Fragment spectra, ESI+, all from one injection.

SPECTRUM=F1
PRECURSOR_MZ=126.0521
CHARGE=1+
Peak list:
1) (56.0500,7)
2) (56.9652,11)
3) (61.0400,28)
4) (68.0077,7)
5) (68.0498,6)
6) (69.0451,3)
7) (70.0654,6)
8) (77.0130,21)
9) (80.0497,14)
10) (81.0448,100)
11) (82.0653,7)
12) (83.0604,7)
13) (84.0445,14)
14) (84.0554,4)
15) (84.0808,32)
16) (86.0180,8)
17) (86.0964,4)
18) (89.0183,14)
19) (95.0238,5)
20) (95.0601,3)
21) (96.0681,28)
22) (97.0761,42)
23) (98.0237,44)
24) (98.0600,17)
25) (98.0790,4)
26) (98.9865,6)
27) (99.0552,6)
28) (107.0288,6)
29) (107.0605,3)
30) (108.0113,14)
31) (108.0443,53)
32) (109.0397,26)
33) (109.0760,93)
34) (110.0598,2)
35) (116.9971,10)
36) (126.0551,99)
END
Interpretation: C6H8NO2+; most likely C6H7NO2 as [M+H]+. No structure assigned. tR 0.3 min.

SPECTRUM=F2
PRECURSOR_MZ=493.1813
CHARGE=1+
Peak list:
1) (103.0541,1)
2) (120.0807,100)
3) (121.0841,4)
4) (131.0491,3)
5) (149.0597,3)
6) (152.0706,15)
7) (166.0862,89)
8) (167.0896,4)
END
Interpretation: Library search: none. No formula scored well. By mass alone: 152.0706 C8H10NO2+, 120.0807 C8H10N+. Possible markers: 120.0807 (phenylalanine immonium). tR 0.5 min.

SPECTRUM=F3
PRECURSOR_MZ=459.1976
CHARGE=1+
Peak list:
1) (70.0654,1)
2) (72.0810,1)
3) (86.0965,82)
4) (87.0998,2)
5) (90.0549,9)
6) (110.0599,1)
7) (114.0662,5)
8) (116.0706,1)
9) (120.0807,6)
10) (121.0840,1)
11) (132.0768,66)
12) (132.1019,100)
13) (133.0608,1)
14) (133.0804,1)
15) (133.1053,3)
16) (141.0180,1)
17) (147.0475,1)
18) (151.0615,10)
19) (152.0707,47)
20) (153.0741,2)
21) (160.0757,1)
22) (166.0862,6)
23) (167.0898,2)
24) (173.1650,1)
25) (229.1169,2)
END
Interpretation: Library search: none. Tentative formulas, best first: C21H27N6O6+, score 0.87. If right, neutral C21H26N6O6, [M+H]+. Assuming C21H27N6O6+: fragment formulas: 166.0862 C9H12NO2+, 152.0707 C8H10NO2+, 151.0615 C6H7N4O+, 132.1019 C6H14NO2+, 132.0768 C4H10N3O2+, 120.0807 C8H10N+, 114.0662 C4H8N3O+, 90.0549 C3H8NO2+, 86.0965 C5H12N+. tR 0.5 min.

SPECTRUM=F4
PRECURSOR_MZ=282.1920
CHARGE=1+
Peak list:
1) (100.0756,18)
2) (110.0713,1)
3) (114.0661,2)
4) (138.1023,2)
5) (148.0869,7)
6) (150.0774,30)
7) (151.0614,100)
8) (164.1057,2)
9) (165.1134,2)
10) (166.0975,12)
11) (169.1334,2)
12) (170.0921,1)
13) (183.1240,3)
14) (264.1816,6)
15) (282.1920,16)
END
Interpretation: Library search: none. Tentative formulas, best first: C13H24N5O2+, score 0.85. If right, neutral C13H23N5O2, [M+H]+. Assuming C13H24N5O2+: fragments: 264.1816 C13H22N5O+, 166.0975 C8H12N3O+, 151.0614 C6H7N4O+, 150.0774 C6H8N5+, 148.0869 C8H10N3+, 100.0756 C5H10NO+. tR 0.4 min.

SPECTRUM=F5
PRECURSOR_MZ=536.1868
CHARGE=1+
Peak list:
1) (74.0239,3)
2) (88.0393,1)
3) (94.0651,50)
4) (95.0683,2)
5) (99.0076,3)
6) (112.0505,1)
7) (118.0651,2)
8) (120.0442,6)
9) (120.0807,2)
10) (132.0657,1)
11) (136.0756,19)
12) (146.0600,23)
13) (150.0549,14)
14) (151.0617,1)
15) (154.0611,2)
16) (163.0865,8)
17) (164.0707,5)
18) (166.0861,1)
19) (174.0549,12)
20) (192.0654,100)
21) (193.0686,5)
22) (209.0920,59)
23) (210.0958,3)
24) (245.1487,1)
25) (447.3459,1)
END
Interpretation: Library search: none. Tentative formulas, best first: C24H30N3O11+, score 0.10. By mass alone: 136.0756 C8H10NO+, 94.0651 C6H8N+. Possible markers: 136.0756 (tyrosine immonium). tR 0.5 min.

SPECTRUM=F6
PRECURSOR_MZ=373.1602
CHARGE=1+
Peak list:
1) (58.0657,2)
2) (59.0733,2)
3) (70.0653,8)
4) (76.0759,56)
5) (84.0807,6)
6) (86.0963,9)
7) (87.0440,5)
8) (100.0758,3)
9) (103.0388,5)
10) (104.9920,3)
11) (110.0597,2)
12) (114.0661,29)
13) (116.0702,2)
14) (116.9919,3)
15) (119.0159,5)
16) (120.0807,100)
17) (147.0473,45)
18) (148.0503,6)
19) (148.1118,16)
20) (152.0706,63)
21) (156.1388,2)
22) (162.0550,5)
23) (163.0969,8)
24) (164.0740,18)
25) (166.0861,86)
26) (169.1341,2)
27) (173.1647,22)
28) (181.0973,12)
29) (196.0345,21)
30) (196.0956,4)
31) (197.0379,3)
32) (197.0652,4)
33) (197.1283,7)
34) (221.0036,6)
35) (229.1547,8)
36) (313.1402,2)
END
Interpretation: Ion formula probably C16H25N2O8+. This ion alone may not settle the call. Confidence 0.54. tR 0.5 min.
Fragment ions: 229.1547 = C11H21N2O3+; 221.0036 = C5H5N2O8+; 197.1283 = C10H17N2O2+; 181.0973 = C9H13N2O2+; 173.1647 = C9H21N2O+; 166.0861 = C9H12NO2+; 163.0969 = C7H15O4+; 162.0550 = C9H8NO2+; 152.0706 = C8H10NO2+; 148.1118 = C10H14N+; 120.0807 = C8H10N+; 103.0388 = C4H7O3+; 87.0440 = C4H7O2+; 86.0963 = C5H12N+; 84.0807 = C5H10N+; 76.0759 = C3H10NO+; 70.0653 = C4H8N+

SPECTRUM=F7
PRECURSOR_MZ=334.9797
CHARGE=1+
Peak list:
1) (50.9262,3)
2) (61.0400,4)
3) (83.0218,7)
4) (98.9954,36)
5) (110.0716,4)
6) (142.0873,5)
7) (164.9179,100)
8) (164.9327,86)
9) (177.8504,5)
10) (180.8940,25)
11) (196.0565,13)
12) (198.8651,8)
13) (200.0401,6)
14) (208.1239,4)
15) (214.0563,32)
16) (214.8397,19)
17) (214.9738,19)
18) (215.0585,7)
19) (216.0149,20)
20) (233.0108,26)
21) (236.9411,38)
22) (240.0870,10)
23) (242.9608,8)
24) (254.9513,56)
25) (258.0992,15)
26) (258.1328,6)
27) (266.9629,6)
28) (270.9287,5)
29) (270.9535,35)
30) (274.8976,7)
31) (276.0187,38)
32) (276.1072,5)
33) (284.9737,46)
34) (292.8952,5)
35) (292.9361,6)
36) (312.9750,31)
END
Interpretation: Reads as inorganic or metal-containing ion. Confidence 0.80. tR 0.2 min.

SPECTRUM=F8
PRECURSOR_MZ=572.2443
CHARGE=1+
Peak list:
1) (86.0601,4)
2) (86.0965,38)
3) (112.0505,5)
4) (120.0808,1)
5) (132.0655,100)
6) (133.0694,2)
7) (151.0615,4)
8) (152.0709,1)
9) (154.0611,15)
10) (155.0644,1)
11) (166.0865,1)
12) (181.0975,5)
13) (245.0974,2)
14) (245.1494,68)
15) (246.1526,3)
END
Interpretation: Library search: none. No formula scored well. By mass alone: 154.0611 C6H8N3O2+, 132.0655 C5H10NO3+, 112.0505 C4H6N3O+, 86.0965 C5H12N+. Possible markers: 86.0965 (leucine or isoleucine immonium). tR 0.5 min.

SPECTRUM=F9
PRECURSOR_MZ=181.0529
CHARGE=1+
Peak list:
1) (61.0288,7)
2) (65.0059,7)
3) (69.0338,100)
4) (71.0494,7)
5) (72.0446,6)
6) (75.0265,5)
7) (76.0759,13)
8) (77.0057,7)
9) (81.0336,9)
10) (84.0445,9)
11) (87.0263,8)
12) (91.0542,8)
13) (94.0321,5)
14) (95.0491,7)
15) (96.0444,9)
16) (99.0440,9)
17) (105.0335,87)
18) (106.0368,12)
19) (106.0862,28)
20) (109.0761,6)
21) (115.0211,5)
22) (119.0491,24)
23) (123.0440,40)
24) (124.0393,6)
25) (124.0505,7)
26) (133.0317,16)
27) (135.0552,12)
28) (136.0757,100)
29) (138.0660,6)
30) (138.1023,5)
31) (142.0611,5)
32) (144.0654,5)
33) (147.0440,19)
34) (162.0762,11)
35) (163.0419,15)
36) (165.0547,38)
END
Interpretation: Ion formula probably C6H13O4S+. The call may need more than this one scan. Some main peaks are unassigned, so the spectrum may be mixed. tR 0.3 min.

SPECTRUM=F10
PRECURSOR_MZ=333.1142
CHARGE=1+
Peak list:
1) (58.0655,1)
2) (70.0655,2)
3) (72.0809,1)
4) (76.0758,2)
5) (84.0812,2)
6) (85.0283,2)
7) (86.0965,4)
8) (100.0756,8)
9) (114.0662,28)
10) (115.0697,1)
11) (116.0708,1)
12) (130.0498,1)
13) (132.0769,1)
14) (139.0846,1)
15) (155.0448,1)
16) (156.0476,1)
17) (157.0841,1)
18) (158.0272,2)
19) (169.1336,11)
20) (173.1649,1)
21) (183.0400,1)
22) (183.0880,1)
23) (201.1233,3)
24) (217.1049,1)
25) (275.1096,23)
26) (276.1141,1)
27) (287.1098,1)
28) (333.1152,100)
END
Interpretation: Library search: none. No formula scored well. By mass alone: 116.0708 C5H10NO2+, 114.0662 C4H8N3O+, 100.0756 C5H10NO+, 86.0965 C5H12N+, 85.0283 C4H5O2+, 84.0812 C5H10N+, 76.0758 C3H10NO+, 70.0655 C4H8N+. tR 0.4 min.

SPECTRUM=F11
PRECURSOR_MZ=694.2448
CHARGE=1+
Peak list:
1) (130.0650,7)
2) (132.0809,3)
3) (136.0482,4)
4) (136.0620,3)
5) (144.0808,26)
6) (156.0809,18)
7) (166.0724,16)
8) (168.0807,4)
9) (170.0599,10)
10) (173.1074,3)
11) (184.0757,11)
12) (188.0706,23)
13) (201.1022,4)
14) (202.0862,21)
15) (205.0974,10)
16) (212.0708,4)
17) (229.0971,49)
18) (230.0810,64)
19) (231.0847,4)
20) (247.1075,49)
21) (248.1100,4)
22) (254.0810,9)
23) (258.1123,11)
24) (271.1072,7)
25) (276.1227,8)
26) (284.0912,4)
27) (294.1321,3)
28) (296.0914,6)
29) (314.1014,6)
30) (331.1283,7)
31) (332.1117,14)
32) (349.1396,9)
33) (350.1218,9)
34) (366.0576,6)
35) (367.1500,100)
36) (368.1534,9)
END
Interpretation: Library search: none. Tentative formulas, best first: C31H40N3O15+, score 0.09. By mass alone: 166.0724 C6H8N5O+, 156.0809 C11H10N+, 144.0808 C10H10N+, 130.0650 C9H8N+. tR 0.5 min.

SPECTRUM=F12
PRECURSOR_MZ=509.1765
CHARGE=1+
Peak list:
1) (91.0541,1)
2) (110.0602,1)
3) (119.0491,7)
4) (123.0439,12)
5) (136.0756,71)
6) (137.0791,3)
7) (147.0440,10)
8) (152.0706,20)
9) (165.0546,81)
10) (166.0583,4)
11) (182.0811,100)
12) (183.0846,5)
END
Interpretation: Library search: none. Tentative formulas, best first: C23H29N2O11+, score 0.46. By mass alone: 152.0706 C8H10NO2+, 136.0756 C8H10NO+, 123.0439 C7H7O2+. Possible markers: 136.0756 (tyrosine immonium). tR 0.4 min.

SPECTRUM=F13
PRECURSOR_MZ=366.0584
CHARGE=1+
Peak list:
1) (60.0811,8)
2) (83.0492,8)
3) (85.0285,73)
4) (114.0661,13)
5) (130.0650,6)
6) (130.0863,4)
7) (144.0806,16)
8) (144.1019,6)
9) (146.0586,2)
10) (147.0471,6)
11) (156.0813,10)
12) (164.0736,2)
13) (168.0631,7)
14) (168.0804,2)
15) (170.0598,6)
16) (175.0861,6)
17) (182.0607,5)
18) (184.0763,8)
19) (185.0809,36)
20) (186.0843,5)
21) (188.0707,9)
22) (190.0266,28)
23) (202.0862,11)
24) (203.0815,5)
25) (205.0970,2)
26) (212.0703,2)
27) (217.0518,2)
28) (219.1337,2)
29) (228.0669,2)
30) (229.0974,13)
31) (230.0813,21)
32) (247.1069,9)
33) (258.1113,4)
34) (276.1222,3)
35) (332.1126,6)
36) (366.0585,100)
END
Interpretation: Reads as metal adduct ion. Confidence 0.52. tR 0.4 min.

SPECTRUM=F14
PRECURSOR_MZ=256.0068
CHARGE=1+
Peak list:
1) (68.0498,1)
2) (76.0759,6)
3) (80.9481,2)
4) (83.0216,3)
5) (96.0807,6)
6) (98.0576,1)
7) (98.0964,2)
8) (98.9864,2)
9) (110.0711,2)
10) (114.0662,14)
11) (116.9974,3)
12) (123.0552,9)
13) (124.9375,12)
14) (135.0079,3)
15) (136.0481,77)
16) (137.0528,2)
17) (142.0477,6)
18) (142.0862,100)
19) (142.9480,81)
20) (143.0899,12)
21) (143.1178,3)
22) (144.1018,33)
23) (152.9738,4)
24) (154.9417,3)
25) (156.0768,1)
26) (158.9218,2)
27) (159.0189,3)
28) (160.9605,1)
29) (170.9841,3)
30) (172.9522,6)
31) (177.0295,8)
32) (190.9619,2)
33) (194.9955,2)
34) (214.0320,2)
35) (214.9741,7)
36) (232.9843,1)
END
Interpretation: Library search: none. No formula scored well. tR 0.3 min.

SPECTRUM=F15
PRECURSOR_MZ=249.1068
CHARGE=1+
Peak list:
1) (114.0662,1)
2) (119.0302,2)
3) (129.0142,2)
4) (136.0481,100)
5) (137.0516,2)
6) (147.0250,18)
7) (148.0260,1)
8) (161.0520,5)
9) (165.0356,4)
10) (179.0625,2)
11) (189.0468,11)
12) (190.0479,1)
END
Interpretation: Ion formula probably C8H14N6NaO2+. Confidence 0.71. tR 0.3 min.
Fragment ions: 136.0481 = C4H7N3NaO+

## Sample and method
Organism: Homo sapiens
MS platform: Q Exactive
Sample: method: C18 RP-UHPLC, positive mode, Q Exactive; clinical group: no diabetes, overweight; material: urine
Title: IIN - Seed Urine Data
Repository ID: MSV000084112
